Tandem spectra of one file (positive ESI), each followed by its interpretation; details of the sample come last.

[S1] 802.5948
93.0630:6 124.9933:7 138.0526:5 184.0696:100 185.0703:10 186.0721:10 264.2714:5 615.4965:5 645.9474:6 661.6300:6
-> The ion is C44H85NO9P+. RT 7.9 min.

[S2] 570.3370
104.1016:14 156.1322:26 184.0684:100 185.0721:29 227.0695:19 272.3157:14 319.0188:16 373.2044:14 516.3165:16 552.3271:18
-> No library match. No formula scored well. Losses from the precursor: H2O to 552.3271. RT 4.3 min.

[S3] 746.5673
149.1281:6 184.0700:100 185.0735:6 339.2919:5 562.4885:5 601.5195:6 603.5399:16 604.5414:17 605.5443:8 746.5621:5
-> The ion is C41H81NO8P+. RT 9.8 min.

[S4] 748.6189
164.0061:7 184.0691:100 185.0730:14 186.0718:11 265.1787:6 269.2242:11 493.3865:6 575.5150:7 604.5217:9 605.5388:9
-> The ion is C42H87NO7P+. RT 8.8 min.

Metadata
Species named by the depositors: Homo sapiens
Acquired on: maXis
Preparation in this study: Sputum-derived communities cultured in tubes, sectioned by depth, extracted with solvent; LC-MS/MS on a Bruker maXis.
Material: sputum culture section
Treatment: untreated
Dataset: 3D WinCF Tubes
Tags: cystic fibrosis
